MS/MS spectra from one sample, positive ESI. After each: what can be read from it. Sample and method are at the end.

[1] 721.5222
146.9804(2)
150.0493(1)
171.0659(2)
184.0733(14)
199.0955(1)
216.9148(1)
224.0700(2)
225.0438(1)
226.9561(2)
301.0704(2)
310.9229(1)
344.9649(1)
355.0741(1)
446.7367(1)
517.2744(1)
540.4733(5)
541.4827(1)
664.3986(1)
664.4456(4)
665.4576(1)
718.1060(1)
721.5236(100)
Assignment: Ion formula probably C41H74N2O6P+. A better scan would help confirm this. RT = 506 s

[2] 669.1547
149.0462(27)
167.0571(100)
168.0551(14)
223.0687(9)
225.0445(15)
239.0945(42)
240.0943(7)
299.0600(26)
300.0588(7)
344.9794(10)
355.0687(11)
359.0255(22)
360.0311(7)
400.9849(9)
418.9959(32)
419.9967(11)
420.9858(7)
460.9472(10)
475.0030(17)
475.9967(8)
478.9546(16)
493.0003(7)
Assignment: Likely siloxane background ion. Estimated probability 0.95. RT = 506 s

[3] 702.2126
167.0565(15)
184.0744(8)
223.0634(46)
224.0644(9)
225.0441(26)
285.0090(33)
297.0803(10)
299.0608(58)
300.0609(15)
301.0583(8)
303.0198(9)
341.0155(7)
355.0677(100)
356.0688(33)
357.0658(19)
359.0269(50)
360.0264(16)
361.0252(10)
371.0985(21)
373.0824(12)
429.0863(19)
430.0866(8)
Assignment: Likely siloxane background ion. Estimated probability 0.95. RT = 511 s

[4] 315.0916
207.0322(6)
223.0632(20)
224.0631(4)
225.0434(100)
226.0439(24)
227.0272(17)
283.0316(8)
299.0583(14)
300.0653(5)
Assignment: Likely siloxane background ion. Estimated probability 0.95. RT = 514 s

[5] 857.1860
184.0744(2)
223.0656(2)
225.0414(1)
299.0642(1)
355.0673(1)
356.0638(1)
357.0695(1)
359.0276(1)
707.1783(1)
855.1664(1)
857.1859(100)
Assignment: Likely siloxane background ion. A better scan would help confirm this. Estimated probability 0.93. RT = 517 s

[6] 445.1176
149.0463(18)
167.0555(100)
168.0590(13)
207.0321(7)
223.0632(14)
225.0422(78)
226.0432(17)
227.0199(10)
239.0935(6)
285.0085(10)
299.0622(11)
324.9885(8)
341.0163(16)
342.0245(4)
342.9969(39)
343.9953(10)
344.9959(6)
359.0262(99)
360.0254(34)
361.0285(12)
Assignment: Likely siloxane background ion. Estimated probability 0.95. RT = 518 s

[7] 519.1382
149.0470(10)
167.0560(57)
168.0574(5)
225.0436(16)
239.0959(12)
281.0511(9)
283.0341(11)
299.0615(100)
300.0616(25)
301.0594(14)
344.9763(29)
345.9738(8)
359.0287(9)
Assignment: Likely siloxane background ion. Estimated probability 0.95. RT = 521 s

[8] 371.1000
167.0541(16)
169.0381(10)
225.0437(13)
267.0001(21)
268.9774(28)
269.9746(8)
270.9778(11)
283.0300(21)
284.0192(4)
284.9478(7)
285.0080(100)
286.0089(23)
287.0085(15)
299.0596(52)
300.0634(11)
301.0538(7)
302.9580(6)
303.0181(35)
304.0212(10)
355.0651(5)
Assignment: Likely siloxane background ion. Estimated probability 0.95. RT = 521 s

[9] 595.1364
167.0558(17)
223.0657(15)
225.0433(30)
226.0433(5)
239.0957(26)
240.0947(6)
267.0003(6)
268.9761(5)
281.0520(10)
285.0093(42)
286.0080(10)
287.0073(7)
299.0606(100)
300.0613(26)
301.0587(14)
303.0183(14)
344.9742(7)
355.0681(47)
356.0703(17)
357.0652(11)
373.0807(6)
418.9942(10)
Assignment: Likely siloxane background ion. Estimated probability 0.95. RT = 523 s

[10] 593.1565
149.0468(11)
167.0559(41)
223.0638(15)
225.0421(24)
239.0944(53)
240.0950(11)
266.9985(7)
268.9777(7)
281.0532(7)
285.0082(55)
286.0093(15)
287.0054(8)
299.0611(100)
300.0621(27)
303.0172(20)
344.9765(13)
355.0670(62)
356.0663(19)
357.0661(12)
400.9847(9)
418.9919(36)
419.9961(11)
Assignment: Likely siloxane background ion. Estimated probability 0.95. RT = 526 s

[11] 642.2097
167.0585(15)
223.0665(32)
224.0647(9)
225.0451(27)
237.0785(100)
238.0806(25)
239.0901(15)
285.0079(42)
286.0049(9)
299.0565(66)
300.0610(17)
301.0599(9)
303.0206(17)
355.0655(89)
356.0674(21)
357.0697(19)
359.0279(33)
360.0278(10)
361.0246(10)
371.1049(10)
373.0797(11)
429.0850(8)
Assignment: Likely siloxane background ion. Estimated probability 0.95. RT = 526 s

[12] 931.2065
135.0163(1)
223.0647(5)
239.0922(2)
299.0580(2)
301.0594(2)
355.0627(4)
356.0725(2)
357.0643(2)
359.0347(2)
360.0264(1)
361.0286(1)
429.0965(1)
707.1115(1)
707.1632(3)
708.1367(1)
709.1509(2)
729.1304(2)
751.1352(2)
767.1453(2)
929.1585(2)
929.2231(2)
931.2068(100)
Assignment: Likely siloxane background ion. A better scan would help confirm this. Estimated probability 0.93. RT = 526 s

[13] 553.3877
263.1972(7) C15H28NaO2+
313.1791(100) C15H30NaO3S+
314.1819(18)
315.1782(5)
553.3857(29) precursor
Assignment: Likely formula C30H58O5S ([M+Na]+, ion C30H58NaO5S+). Estimated probability 0.71. RT = 530 s.
Possible structures for C30H58O5S [M+Na]+ (probability): Didodecyl 3,3'-sulphinylbispropionate, CCCCCCCCCCCCOC(=O)CC[S+]([O-])CCC(=O)OCCCCCCCCCCCC 37%; other 63%

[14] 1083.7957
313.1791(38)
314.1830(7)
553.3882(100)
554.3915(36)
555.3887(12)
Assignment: Ion formula probably C60H116NaO10S2+. Another ion of the same compound would help confirm this. Some main peaks are unassigned, so the spectrum may be mixed. RT = 531 s

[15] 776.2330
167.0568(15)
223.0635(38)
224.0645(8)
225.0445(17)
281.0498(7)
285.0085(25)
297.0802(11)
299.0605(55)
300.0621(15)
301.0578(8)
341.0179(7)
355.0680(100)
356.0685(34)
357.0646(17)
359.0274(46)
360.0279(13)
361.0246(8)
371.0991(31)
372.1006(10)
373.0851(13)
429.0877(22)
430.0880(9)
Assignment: Likely siloxane background ion. Estimated probability 0.95. RT = 536 s

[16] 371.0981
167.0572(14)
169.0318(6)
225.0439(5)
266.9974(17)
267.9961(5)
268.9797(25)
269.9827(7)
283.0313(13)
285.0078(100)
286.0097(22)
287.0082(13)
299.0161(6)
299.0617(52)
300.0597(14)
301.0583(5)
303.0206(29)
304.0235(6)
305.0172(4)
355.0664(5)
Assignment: Likely siloxane background ion. Estimated probability 0.95. RT = 544 s

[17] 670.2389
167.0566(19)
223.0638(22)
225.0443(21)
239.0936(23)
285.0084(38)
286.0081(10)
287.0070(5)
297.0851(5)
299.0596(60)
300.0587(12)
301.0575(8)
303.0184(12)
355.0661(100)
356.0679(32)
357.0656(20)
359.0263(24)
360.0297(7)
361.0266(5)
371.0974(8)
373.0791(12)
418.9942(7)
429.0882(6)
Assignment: Likely siloxane background ion. Estimated probability 0.95. RT = 544 s

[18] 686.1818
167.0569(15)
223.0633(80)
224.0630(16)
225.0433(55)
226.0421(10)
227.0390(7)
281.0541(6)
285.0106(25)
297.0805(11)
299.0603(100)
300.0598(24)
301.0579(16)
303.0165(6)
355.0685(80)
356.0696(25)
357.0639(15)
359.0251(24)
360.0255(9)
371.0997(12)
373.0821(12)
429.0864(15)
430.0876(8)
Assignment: Likely siloxane background ion. Estimated probability 0.95. RT = 546 s

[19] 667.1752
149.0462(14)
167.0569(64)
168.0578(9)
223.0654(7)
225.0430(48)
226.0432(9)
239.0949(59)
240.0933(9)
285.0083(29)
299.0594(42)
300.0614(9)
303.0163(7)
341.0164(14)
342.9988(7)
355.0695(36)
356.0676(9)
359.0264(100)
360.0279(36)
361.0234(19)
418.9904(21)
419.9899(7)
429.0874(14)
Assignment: Likely siloxane background ion. Estimated probability 0.95. RT = 548 s

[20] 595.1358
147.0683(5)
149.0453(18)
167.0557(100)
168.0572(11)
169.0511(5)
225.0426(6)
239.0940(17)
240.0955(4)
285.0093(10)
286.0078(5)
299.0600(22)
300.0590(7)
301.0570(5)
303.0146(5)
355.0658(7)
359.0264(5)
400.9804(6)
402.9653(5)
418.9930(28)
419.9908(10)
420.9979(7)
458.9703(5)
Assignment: Likely siloxane background ion. Estimated probability 0.95. RT = 549 s

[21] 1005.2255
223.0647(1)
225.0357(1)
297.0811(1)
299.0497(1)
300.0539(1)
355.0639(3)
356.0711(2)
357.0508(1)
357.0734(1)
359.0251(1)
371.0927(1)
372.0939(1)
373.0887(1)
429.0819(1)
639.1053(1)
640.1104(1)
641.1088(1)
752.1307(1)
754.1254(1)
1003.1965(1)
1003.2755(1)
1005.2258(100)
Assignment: Likely siloxane background ion. A better scan would help confirm this. Estimated probability 0.93. RT = 549 s

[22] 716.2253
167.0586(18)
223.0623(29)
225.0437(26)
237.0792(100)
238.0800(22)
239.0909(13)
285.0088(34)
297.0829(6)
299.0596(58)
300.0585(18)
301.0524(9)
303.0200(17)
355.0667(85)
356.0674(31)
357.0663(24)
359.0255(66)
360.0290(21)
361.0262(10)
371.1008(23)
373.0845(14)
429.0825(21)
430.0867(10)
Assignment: Likely siloxane background ion. Estimated probability 0.95. RT = 550 s

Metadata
Source given for the study: animalia
Acquired on: maXis
Preparation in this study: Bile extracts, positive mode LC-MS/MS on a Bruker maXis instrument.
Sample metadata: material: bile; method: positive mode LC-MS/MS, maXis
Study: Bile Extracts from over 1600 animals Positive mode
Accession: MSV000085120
